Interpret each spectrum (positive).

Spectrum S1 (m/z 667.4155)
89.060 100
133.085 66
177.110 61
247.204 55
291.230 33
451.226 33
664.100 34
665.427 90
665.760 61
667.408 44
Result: By mass alone: 89.060 C4H9O2+. Observed at 6.1 min.

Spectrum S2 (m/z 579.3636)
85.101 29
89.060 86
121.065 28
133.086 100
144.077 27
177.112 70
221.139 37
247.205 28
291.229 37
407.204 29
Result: Tentative formulas, best first: C31H51N2O8+ (70% of fragment height). By mass alone: 133.086 C6H13O3+, 121.065 C8H9O+, 89.060 C4H9O2+, 85.101 C6H13+. Observed at 6.2 min.

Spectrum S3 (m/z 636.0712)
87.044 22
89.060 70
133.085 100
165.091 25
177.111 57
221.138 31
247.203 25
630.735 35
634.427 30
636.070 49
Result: By mass alone: 89.060 C4H9O2+, 87.044 C4H7O2+. Observed at 6.1 min.

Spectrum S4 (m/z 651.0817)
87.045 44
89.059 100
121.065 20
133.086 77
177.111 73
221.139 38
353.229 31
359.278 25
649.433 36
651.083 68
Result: By mass alone: 133.086 C6H13O3+, 121.065 C8H9O+, 89.059 C4H9O2+. Observed at 6.1 min.

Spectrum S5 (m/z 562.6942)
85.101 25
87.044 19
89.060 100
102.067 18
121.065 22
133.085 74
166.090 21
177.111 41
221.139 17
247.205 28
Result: By mass alone: 121.065 C8H9O+, 89.060 C4H9O2+, 87.044 C4H7O2+, 85.101 C6H13+. Observed at 6.2 min.

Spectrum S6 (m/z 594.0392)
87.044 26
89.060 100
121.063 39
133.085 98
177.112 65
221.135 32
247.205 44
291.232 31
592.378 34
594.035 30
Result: By mass alone: 89.060 C4H9O2+, 87.044 C4H7O2+. Observed at 6.2 min.

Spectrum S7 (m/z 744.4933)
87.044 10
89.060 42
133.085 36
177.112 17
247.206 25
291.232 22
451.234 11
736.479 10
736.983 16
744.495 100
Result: By mass alone: 89.060 C4H9O2+, 87.044 C4H7O2+. Observed at 6.2 min.

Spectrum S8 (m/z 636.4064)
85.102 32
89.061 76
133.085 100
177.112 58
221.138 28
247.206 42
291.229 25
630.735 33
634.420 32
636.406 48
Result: By mass alone: 85.102 C6H13+. Observed at 6.1 min.

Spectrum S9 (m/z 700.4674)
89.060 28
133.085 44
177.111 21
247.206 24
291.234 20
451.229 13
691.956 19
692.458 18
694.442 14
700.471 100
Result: By mass alone: 89.060 C4H9O2+. Observed at 6.2 min.

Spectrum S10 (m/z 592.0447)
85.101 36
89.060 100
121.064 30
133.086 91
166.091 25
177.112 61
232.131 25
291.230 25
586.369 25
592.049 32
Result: By mass alone: 133.086 C6H13O3+, 89.060 C4H9O2+, 85.101 C6H13+. Observed at 6.1 min.

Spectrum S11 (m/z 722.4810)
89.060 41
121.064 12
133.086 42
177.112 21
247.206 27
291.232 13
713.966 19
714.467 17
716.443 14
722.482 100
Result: By mass alone: 133.086 C6H13O3+, 89.060 C4H9O2+. Observed at 6.2 min.

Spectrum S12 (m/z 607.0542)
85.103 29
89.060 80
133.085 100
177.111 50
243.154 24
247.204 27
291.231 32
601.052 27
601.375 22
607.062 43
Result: By mass alone: 89.060 C4H9O2+. Observed at 6.2 min.

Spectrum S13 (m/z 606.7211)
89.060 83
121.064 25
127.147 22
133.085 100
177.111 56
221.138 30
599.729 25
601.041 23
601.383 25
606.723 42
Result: By mass alone: 127.147 C9H19+, 89.060 C4H9O2+. Observed at 6.1 min.

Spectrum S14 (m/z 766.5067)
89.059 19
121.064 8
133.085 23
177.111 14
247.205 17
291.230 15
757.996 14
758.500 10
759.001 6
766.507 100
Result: By mass alone: 121.064 C8H9O+, 89.059 C4H9O2+. Observed at 6.2 min.

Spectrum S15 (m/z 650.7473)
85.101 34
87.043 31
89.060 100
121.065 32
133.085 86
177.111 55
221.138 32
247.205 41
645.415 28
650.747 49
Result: By mass alone: 121.065 C8H9O+, 89.060 C4H9O2+, 87.043 C4H7O2+, 85.101 C6H13+. Observed at 6.1 min.

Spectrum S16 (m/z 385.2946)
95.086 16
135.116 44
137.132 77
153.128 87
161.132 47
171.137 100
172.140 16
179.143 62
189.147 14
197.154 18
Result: Tentative composition C22H41O5+. Estimated probability 0.72. Observed at 6.3 min.
Assigned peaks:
  95.086 C7H11+
  135.116 C10H15+
  137.132 C10H17+
  153.128 C10H17O+
  161.132 C12H17+
  171.137 C10H19O2+
  179.143 C12H19O+
  197.154 C12H21O2+

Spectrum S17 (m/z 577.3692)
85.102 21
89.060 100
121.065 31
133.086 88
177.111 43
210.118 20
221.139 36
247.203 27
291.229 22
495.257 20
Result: By mass alone: 133.086 C6H13O3+, 121.065 C8H9O+, 89.060 C4H9O2+. Observed at 6.2 min.

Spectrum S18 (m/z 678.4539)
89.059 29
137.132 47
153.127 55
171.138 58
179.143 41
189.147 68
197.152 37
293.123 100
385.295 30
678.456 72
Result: By mass alone: 171.138 C10H19O2+, 153.127 C10H17O+, 137.132 C10H17+, 89.059 C4H9O2+. Observed at 6.2 min.

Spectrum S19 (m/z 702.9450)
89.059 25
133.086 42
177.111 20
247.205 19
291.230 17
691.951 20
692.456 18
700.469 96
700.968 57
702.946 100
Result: By mass alone: 133.086 C6H13O3+, 89.059 C4H9O2+. Observed at 6.2 min.

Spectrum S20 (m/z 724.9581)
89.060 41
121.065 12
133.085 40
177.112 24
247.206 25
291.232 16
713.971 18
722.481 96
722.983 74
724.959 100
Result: By mass alone: 121.065 C8H9O+, 89.060 C4H9O2+. Observed at 6.2 min.

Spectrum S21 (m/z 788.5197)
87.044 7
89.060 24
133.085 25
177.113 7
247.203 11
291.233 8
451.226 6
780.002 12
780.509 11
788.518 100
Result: By mass alone: 89.060 C4H9O2+, 87.044 C4H7O2+. Observed at 6.2 min.

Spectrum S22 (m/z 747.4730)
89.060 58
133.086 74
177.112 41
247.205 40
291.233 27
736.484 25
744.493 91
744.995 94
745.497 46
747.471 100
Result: By mass alone: 133.086 C6H13O3+, 89.060 C4H9O2+. Observed at 6.2 min.

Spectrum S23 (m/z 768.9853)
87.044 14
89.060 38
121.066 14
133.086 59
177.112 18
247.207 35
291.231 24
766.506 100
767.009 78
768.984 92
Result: By mass alone: 133.086 C6H13O3+, 89.060 C4H9O2+, 87.044 C4H7O2+. Observed at 6.2 min.

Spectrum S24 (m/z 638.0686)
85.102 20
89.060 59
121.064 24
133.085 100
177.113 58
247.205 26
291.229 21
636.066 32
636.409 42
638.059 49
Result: No annotation. Observed at 6.1 min.

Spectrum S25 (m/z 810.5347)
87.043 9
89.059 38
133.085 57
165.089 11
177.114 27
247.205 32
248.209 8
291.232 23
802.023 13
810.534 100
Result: Tentative composition C44H76NO12+. The call may need more than this one scan. Estimated probability 0.54. Observed at 6.2 min.
Assigned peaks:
  87.043 C4H7O2+
  247.205 C17H27O+
  291.232 C19H31O2+
  810.534 C44H76NO12+ (precursor)

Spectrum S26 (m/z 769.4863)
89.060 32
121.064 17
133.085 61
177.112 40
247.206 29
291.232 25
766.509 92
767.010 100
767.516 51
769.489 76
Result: By mass alone: 133.085 C6H13O3+, 89.060 C4H9O2+. Observed at 6.2 min.

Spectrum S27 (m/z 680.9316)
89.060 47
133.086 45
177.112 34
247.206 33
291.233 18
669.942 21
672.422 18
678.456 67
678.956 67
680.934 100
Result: By mass alone: 133.086 C6H13O3+, 89.060 C4H9O2+. Observed at 6.2 min.

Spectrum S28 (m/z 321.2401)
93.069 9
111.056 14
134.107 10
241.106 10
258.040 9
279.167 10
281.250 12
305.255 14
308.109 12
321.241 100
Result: Composition C18H34NaO3+; not identified further. This ion alone may not settle the call. Observed at 6.1 min.

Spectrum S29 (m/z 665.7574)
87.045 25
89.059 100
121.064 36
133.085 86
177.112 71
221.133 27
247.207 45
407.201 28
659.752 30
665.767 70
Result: By mass alone: 89.059 C4H9O2+. Observed at 6.1 min.

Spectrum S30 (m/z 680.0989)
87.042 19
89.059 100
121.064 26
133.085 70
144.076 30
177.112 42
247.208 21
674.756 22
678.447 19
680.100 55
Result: By mass alone: 144.076 C5H10N3O2+, 89.059 C4H9O2+. Observed at 6.1 min.

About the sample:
Sample origin: Homo sapiens
Instrument: maXis
Study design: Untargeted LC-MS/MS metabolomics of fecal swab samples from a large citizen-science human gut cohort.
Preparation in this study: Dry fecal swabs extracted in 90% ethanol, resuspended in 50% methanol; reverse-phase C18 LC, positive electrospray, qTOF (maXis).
Material: feces
Clinical group: unhealthy (not otherwise specified)
Extract: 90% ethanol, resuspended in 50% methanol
Title: AmericanGut3K dataset
Keywords: Fecal
